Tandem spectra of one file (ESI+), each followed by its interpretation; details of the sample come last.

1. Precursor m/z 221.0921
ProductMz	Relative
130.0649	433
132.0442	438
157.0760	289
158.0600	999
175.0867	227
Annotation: [M+H]+ of C11H12N2O3; best candidate, uncertain: Oxindolylalanine, NC(CC1C(=O)Nc2ccccc21)C(=O)O. Elutes at 333 s.
Peak assignments: 130.0649: C9H8N+ (loss of C2H5NO3) | 132.0442: C8H6NO+ (loss of C3H7NO2) | 157.0760: C10H9N2+ (loss of CH2O2 + H2O) | 158.0600: C10H8NO+ (loss of CH5NO2) | 175.0867: C10H11N2O+ (loss of CH2O2)
Structure candidates for C11H12N2O3 [M+H]+, most likely first: Oxindolylalanine, NC(CC1C(=O)Nc2ccccc21)C(=O)O (0.57) | O=C(O)C1CC2c3ccccc3NOC2N1 (0.06) | O=C(O)C1CC2(O)c3ccccc3NC2N1 (0.05) | other (0.32)

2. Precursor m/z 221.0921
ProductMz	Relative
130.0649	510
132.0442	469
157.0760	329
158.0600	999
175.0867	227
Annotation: [M+H]+ of C11H12N2O3; best candidate, uncertain: Oxindolylalanine, NC(CC1C(=O)Nc2ccccc21)C(=O)O. Elutes at 336 s.
Peak assignments: 130.0649: C9H8N+ (loss of C2H5NO3) | 132.0442: C8H6NO+ (loss of C3H7NO2) | 157.0760: C10H9N2+ (loss of CH2O2 + H2O) | 158.0600: C10H8NO+ (loss of CH5NO2) | 175.0867: C10H11N2O+ (loss of CH2O2)
Structure candidates for C11H12N2O3 [M+H]+, most likely first: Oxindolylalanine, NC(CC1C(=O)Nc2ccccc21)C(=O)O (0.56) | O=C(O)C1CC2c3ccccc3NOC2N1 (0.06) | O=C(O)C1CC2(O)c3ccccc3NC2N1 (0.05) | other (0.33)

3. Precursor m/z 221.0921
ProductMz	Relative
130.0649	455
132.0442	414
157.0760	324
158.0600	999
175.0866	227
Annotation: [M+H]+ of C11H12N2O3; best candidate, uncertain: Oxindolylalanine, NC(CC1C(=O)Nc2ccccc21)C(=O)O. Elutes at 339 s.
Peak assignments: 130.0649: C9H8N+ (loss of C2H5NO3) | 132.0442: C8H6NO+ (loss of C3H7NO2) | 157.0760: C10H9N2+ (loss of CH2O2 + H2O) | 158.0600: C10H8NO+ (loss of CH5NO2) | 175.0866: C10H11N2O+ (loss of CH2O2)
Structure candidates for C11H12N2O3 [M+H]+, most likely first: Oxindolylalanine, NC(CC1C(=O)Nc2ccccc21)C(=O)O (0.57) | O=C(O)C1CC2c3ccccc3NOC2N1 (0.06) | O=C(O)C1CC2(O)c3ccccc3NC2N1 (0.05) | other (0.32)

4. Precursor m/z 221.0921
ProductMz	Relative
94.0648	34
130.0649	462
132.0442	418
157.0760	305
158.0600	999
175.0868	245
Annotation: [M+H]+ of C11H12N2O3; best candidate, uncertain: Oxindolylalanine, NC(CC1C(=O)Nc2ccccc21)C(=O)O. Elutes at 346 s.
Peak assignments: 130.0649: C9H8N+ (loss of C2H5NO3) | 132.0442: C8H6NO+ (loss of C3H7NO2) | 157.0760: C10H9N2+ (loss of CH2O2 + H2O) | 158.0600: C10H8NO+ (loss of CH5NO2) | 175.0868: C10H11N2O+ (loss of CH2O2)
Structure candidates for C11H12N2O3 [M+H]+, most likely first: Oxindolylalanine, NC(CC1C(=O)Nc2ccccc21)C(=O)O (0.57) | O=C(O)C1CC2c3ccccc3NOC2N1 (0.06) | O=C(O)C1CC2(O)c3ccccc3NC2N1 (0.05) | other (0.32)

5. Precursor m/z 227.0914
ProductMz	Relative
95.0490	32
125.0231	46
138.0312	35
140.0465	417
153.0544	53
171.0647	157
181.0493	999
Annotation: Tentatively COc1cc(C(=O)CCO)cc(OC)c1O or a related isomer (C11H14O5, [M+H]+). Likely class: Organooxygen compounds. Elutes at 348 s.
Peak assignments: 125.0231: C6H5O3+ | 140.0465: C7H8O3+• | 153.0544: C8H9O3+ (loss of C3H6O2) | 171.0647: C8H11O4+ (loss of C3H4O) | 181.0493: C9H9O4+ (loss of C2H6O)
Structure candidates for C11H14O5 [M+H]+, most likely first: COc1cc(C(=O)CCO)cc(OC)c1O (0.31) | 3-hydroxy-1-(3-hydroxy-4,5-dimethoxyphenyl)propan-1-one, COc1cc(C(=O)CCO)cc(O)c1OC (0.04) | other (0.65)

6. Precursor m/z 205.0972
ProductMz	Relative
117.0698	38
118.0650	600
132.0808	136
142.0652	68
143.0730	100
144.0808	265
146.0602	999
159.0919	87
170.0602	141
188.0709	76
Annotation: C11H13N2O2+; most likely C11H12N2O2 as [M+H]+. No structure assigned. Likely class: Indoles and derivatives. Elutes at 348 s.
Peak assignments: 118.0650: C8H8N+ (loss of C3H5NO2) | 132.0808: C9H10N+ (loss of C2H3NO2) | 142.0652: C10H8N+ (loss of CH5NO2) | 144.0808: C10H10N+ (loss of CH3NO2) | 146.0602: C9H8NO+ (loss of C2H5NO) | 159.0919: C10H11N2+ (loss of CH2O2) | 170.0602: C11H8NO+ (loss of H2O + NH3) | 188.0709: C11H10NO2+ (loss of NH3)
Structure candidates for C11H12N2O2 [M+H]+, most likely first: Tryptophan, NC(Cc1c[nH]c2ccccc12)C(=O)O (0.30) | other (0.70)

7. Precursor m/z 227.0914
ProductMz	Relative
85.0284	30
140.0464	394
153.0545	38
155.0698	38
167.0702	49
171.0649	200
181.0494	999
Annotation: Tentatively COc1cc(C(=O)CCO)cc(OC)c1O or a related isomer (C11H14O5, [M+H]+). Likely class: Organooxygen compounds. Elutes at 354 s.
Peak assignments: 140.0464: C7H8O3+• | 167.0702: C9H11O3+ (loss of C2H4O2) | 171.0649: C8H11O4+ (loss of C3H4O) | 181.0494: C9H9O4+ (loss of C2H6O)
Structure candidates for C11H14O5 [M+H]+, most likely first: COc1cc(C(=O)CCO)cc(OC)c1O (0.31) | 3-hydroxy-1-(3-hydroxy-4,5-dimethoxyphenyl)propan-1-one, COc1cc(C(=O)CCO)cc(O)c1OC (0.04) | other (0.65)

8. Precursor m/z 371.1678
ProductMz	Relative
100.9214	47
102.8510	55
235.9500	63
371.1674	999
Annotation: Tentative composition C16H28NaO8+. This scan alone may not settle the call. Elutes at 359 s.

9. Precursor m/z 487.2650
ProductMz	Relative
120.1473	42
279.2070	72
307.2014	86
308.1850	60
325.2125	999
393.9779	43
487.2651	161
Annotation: Tentative composition C23H39N2O9+. Elutes at 360 s.

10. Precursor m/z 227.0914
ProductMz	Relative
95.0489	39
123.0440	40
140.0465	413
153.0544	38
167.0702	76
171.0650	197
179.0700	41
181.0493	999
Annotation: Tentatively COc1cc(C(=O)CCO)cc(OC)c1O or a related isomer (C11H14O5, [M+H]+). Likely class: Organooxygen compounds. Elutes at 361 s.
Peak assignments: 123.0440: C7H7O2+ | 140.0465: C7H8O3+• | 167.0702: C9H11O3+ (loss of C2H4O2) | 171.0650: C8H11O4+ (loss of C3H4O) | 179.0700: C10H11O3+ (loss of CH4O2) | 181.0493: C9H9O4+ (loss of C2H6O)
Structure candidates for C11H14O5 [M+H]+, most likely first: COc1cc(C(=O)CCO)cc(OC)c1O (0.31) | 3-hydroxy-1-(3-hydroxy-4,5-dimethoxyphenyl)propan-1-one, COc1cc(C(=O)CCO)cc(O)c1OC (0.04) | other (0.65)

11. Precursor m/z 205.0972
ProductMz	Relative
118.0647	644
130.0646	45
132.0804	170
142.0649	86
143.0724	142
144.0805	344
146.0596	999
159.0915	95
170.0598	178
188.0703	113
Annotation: C11H13N2O2+; most likely C11H12N2O2 as [M+H]+. No structure assigned. Likely class: Indoles and derivatives. Elutes at 363 s.
Peak assignments: 118.0647: C8H8N+ (loss of C3H5NO2) | 130.0646: C9H8N+ (loss of C2H5NO2) | 132.0804: C9H10N+ (loss of C2H3NO2) | 142.0649: C10H8N+ (loss of CH5NO2) | 143.0724: C10H9N+• | 144.0805: C10H10N+ (loss of CH3NO2) | 146.0596: C9H8NO+ (loss of C2H5NO) | 159.0915: C10H11N2+ (loss of CH2O2) | 170.0598: C11H8NO+ (loss of H2O + NH3) | 188.0703: C11H10NO2+ (loss of NH3)
Structure candidates for C11H12N2O2 [M+H]+, most likely first: Tryptophan, NC(Cc1c[nH]c2ccccc12)C(=O)O (0.30) | other (0.70)

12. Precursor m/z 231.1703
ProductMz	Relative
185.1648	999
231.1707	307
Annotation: C11H23N2O3+; most likely C11H22N2O3 as [M+H]+. No structure assigned. Likely class: Carboxylic acids and derivatives. Elutes at 364 s.
Peak assignments: 185.1648: C10H21N2O+ (loss of CH2O2) | 231.1707: C11H23N2O3+ precursor

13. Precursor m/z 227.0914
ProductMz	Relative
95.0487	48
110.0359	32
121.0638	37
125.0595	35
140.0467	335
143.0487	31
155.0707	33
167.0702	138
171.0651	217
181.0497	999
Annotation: Tentatively COc1cc(C(=O)CCO)cc(OC)c1O or a related isomer (C11H14O5, [M+H]+). Likely class: Organooxygen compounds. Elutes at 364 s.
Peak assignments: 95.0487: C6H7O+ | 140.0467: C7H8O3+• | 167.0702: C9H11O3+ (loss of C2H4O2) | 171.0651: C8H11O4+ (loss of C3H4O) | 181.0497: C9H9O4+ (loss of C2H6O)
Structure candidates for C11H14O5 [M+H]+, most likely first: COc1cc(C(=O)CCO)cc(OC)c1O (0.31) | 3-hydroxy-1-(3-hydroxy-4,5-dimethoxyphenyl)propan-1-one, COc1cc(C(=O)CCO)cc(O)c1OC (0.04) | other (0.65)

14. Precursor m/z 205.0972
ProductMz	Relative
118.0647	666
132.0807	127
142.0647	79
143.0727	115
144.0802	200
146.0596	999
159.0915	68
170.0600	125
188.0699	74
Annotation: C11H13N2O2+; most likely C11H12N2O2 as [M+H]+. No structure assigned. Likely class: Indoles and derivatives. Elutes at 367 s.
Peak assignments: 118.0647: C8H8N+ (loss of C3H5NO2) | 132.0807: C9H10N+ (loss of C2H3NO2) | 142.0647: C10H8N+ (loss of CH5NO2) | 143.0727: C10H9N+• | 144.0802: C10H10N+ (loss of CH3NO2) | 146.0596: C9H8NO+ (loss of C2H5NO) | 159.0915: C10H11N2+ (loss of CH2O2) | 170.0600: C11H8NO+ (loss of H2O + NH3) | 188.0699: C11H10NO2+ (loss of NH3)
Structure candidates for C11H12N2O2 [M+H]+, most likely first: Tryptophan, NC(Cc1c[nH]c2ccccc12)C(=O)O (0.30) | other (0.70)

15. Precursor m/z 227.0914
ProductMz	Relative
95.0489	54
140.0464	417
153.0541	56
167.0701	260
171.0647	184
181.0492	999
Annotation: Tentatively COc1cc(C(=O)CCO)cc(OC)c1O or a related isomer (C11H14O5, [M+H]+). Likely class: Organooxygen compounds. Elutes at 368 s.
Peak assignments: 95.0489: C6H7O+ | 140.0464: C7H8O3+• | 153.0541: C8H9O3+ (loss of C3H6O2) | 167.0701: C9H11O3+ (loss of C2H4O2) | 171.0647: C8H11O4+ (loss of C3H4O) | 181.0492: C9H9O4+ (loss of C2H6O)
Structure candidates for C11H14O5 [M+H]+, most likely first: COc1cc(C(=O)CCO)cc(OC)c1O (0.30) | 3-hydroxy-1-(3-hydroxy-4,5-dimethoxyphenyl)propan-1-one, COc1cc(C(=O)CCO)cc(O)c1OC (0.04) | other (0.66)

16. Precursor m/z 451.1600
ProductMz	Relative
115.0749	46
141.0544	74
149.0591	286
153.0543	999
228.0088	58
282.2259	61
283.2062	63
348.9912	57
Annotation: C22H27O10+; most likely C22H26O10 as [M+H]+. No structure assigned. Likely class: Flavonoids. Elutes at 369 s.
Peak assignments: 115.0749: C6H11O2+ | 141.0544: C7H9O3+ | 149.0591: C9H9O2+ | 153.0543: C8H9O3+

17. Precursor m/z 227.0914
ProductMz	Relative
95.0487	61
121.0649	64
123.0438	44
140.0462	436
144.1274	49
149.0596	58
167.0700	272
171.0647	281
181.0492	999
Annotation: Tentatively COc1cc(C(=O)CCO)cc(OC)c1O or a related isomer (C11H14O5, [M+H]+). Likely class: Organooxygen compounds. Elutes at 371 s.
Peak assignments: 95.0487: C6H7O+ | 121.0649: C8H9O+ | 123.0438: C7H7O2+ | 140.0462: C7H8O3+• | 149.0596: C9H9O2+ (loss of C2H6O3) | 167.0700: C9H11O3+ (loss of C2H4O2) | 171.0647: C8H11O4+ (loss of C3H4O) | 181.0492: C9H9O4+ (loss of C2H6O)
Structure candidates for C11H14O5 [M+H]+, most likely first: COc1cc(C(=O)CCO)cc(OC)c1O (0.30) | 3-hydroxy-1-(3-hydroxy-4,5-dimethoxyphenyl)propan-1-one, COc1cc(C(=O)CCO)cc(O)c1OC (0.04) | other (0.66)

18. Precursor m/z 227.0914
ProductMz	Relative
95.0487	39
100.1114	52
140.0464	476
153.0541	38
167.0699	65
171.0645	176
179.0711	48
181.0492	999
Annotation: Tentatively COc1cc(C(=O)CCO)cc(OC)c1O or a related isomer (C11H14O5, [M+H]+). Likely class: Organooxygen compounds. Elutes at 374 s.
Peak assignments: 140.0464: C7H8O3+• | 167.0699: C9H11O3+ (loss of C2H4O2) | 171.0645: C8H11O4+ (loss of C3H4O) | 181.0492: C9H9O4+ (loss of C2H6O)
Structure candidates for C11H14O5 [M+H]+, most likely first: COc1cc(C(=O)CCO)cc(OC)c1O (0.31) | 3-hydroxy-1-(3-hydroxy-4,5-dimethoxyphenyl)propan-1-one, COc1cc(C(=O)CCO)cc(O)c1OC (0.04) | other (0.65)

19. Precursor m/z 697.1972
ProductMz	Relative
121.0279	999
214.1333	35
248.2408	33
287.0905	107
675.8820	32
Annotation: Tentative composition C31H37O18+. Elutes at 374 s.
Peak assignments: 121.0279: C7H5O2+ | 287.0905: C16H15O5+

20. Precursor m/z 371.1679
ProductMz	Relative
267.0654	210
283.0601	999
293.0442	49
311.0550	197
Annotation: Ion formula C16H28NaO8+; adduct and structure open. This scan alone may not settle the call. Much of the strong signal is not assigned to this ion. Elutes at 378 s.

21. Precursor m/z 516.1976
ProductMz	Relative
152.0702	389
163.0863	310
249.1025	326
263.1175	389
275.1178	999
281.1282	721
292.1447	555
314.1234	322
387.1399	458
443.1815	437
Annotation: C25H30N3O9+; most likely C25H29N3O9 as [M+H]+. No structure assigned. Elutes at 400 s.
Peak assignments: 152.0702: C8H10NO2+ | 163.0863: C9H11N2O+ | 263.1175: C17H15N2O+ | 275.1178: C18H15N2O+ | 281.1282: C17H17N2O2+ | 292.1447: C20H20O2+• | 314.1234: C14H20NO7+
Structure candidates for C25H29N3O9 [M+H]+, most likely first: Cc1ncc(COC2OC(CO)C(O)C(O)C2O)c(C2NC(C(=O)O)Cc3c2[nH]c2ccccc32)c1O (in silico) (0.21) | other (0.79)

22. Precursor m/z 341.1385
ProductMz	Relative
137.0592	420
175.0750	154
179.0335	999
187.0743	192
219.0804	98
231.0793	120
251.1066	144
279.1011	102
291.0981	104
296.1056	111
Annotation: C20H21O5+; most likely C20H20O5 as [M+H]+. No structure assigned. Elutes at 407 s.
Peak assignments: 137.0592: C8H9O2+ | 175.0750: C11H11O2+ | 179.0335: C9H7O4+ | 187.0743: C12H11O2+ | 219.0804: C16H11O+ | 231.0793: C17H11O+ | 251.1066: C17H15O2+ (loss of C3H6O3) | 279.1011: C18H15O3+ (loss of C2H6O2)

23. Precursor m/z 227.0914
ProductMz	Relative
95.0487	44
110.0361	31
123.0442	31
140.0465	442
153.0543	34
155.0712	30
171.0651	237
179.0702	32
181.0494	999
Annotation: Tentatively COc1cc(C(=O)CCO)cc(OC)c1O or a related isomer (C11H14O5, [M+H]+). Likely class: Organooxygen compounds. Elutes at 409 s.
Peak assignments: 95.0487: C6H7O+ | 140.0465: C7H8O3+• | 171.0651: C8H11O4+ (loss of C3H4O) | 181.0494: C9H9O4+ (loss of C2H6O)
Structure candidates for C11H14O5 [M+H]+, most likely first: COc1cc(C(=O)CCO)cc(OC)c1O (0.33) | 3-hydroxy-1-(3-hydroxy-4,5-dimethoxyphenyl)propan-1-one, COc1cc(C(=O)CCO)cc(O)c1OC (0.04) | other (0.63)

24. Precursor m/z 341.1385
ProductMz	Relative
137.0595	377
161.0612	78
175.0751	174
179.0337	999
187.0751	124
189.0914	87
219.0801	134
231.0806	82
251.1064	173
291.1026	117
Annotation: C20H21O5+; most likely C20H20O5 as [M+H]+. No structure assigned. Elutes at 412 s.
Peak assignments: 137.0595: C8H9O2+ | 175.0751: C11H11O2+ | 179.0337: C9H7O4+ | 187.0751: C12H11O2+ | 189.0914: C12H13O2+ | 219.0801: C16H11O+ | 231.0806: C17H11O+ | 251.1064: C17H15O2+ (loss of C3H6O3)

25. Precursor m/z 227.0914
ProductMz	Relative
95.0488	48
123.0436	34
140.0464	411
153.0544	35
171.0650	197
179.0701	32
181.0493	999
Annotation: Tentatively COc1cc(C(=O)CCO)cc(OC)c1O or a related isomer (C11H14O5, [M+H]+). Likely class: Organooxygen compounds. Elutes at 413 s.
Peak assignments: 95.0488: C6H7O+ | 140.0464: C7H8O3+• | 171.0650: C8H11O4+ (loss of C3H4O) | 181.0493: C9H9O4+ (loss of C2H6O)
Structure candidates for C11H14O5 [M+H]+, most likely first: COc1cc(C(=O)CCO)cc(OC)c1O (0.33) | 3-hydroxy-1-(3-hydroxy-4,5-dimethoxyphenyl)propan-1-one, COc1cc(C(=O)CCO)cc(O)c1OC (0.04) | other (0.63)

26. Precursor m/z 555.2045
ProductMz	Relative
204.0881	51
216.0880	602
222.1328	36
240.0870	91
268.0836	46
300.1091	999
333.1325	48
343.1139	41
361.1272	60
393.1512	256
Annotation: Losses from the precursor: C6H10O5 to 393.1512. Elutes at 415 s.

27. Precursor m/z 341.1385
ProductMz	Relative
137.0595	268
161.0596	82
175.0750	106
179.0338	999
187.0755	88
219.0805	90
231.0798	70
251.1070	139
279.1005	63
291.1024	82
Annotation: C20H21O5+; most likely C20H20O5 as [M+H]+. No structure assigned. Elutes at 415 s.
Peak assignments: 137.0595: C8H9O2+ | 161.0596: C10H9O2+ | 175.0750: C11H11O2+ | 179.0338: C9H7O4+ | 187.0755: C12H11O2+ | 219.0805: C16H11O+ | 231.0798: C17H11O+ | 279.1005: C18H15O3+ (loss of C2H6O2)

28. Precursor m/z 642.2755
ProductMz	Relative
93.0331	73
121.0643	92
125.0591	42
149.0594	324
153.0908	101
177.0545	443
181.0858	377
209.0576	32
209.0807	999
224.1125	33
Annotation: C30H44NO14+; most likely C30H40O14 as [M+NH4]+. No structure assigned. Elutes at 417 s.
Peak assignments: 93.0331: C6H5O+ | 121.0643: C8H9O+ | 125.0591: C7H9O2+ | 149.0594: C9H9O2+ | 153.0908: C9H13O2+ | 177.0545: C10H9O3+ | 181.0858: C10H13O3+ | 209.0807: C11H13O4+

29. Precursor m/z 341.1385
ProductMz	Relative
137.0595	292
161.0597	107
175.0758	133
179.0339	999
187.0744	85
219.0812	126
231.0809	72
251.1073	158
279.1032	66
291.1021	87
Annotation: C20H21O5+; most likely C20H20O5 as [M+H]+. No structure assigned. Elutes at 418 s.
Peak assignments: 137.0595: C8H9O2+ | 161.0597: C10H9O2+ | 175.0758: C11H11O2+ | 179.0339: C9H7O4+ | 187.0744: C12H11O2+

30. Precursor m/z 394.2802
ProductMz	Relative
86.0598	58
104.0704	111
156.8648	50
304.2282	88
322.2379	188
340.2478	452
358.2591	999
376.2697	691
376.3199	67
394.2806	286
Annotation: C19H40NO7+; most likely C19H39NO7 as [M+H]+. No structure assigned. Elutes at 429 s.

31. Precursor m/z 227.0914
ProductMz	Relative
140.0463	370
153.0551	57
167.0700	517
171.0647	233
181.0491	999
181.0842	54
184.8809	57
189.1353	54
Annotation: Tentatively COc1cc(C(=O)CCO)cc(OC)c1O or a related isomer (C11H14O5, [M+H]+). Likely class: Organooxygen compounds. Elutes at 430 s.
Peak assignments: 140.0463: C7H8O3+• | 153.0551: C8H9O3+ (loss of C3H6O2) | 167.0700: C9H11O3+ (loss of C2H4O2) | 171.0647: C8H11O4+ (loss of C3H4O) | 181.0491: C9H9O4+ (loss of C2H6O)
Structure candidates for C11H14O5 [M+H]+, most likely first: COc1cc(C(=O)CCO)cc(OC)c1O (0.32) | 3-hydroxy-1-(3-hydroxy-4,5-dimethoxyphenyl)propan-1-one, COc1cc(C(=O)CCO)cc(O)c1OC (0.04) | other (0.64)

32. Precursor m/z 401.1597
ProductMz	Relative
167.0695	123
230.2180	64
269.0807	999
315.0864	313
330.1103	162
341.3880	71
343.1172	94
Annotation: C22H25O7+; most likely C22H24O7 as [M+H]+. No structure assigned. Elutes at 430 s.
Peak assignments: 167.0695: C9H11O3+ | 269.0807: C16H13O4+ | 343.1172: C19H19O6+ (loss of C3H6O)

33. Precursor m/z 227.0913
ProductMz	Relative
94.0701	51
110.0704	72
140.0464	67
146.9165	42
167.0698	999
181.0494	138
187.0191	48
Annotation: C11H15O5+; most likely C11H14O5 as [M+H]+. No structure assigned. Elutes at 434 s.
Peak assignments: 167.0698: C9H11O3+ (loss of C2H4O2) | 181.0494: C9H9O4+ (loss of C2H6O)

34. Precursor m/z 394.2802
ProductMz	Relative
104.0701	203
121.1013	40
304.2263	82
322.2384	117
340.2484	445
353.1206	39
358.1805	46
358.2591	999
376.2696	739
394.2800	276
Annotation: C19H40NO7+; most likely C19H39NO7 as [M+H]+. No structure assigned. Elutes at 438 s.

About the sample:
Source: Sorghum bicolor
MS platform: Orbitrap Fusion
Preparation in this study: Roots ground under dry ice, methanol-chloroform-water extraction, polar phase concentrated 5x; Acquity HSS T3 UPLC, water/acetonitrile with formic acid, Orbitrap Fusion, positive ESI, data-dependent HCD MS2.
Run details: material: root; method: HSS T3 reversed-phase LC, positive ESI, Orbitrap Fusion; strain: accession PI56
Dataset: Sorghum Root Metabolomics
Repository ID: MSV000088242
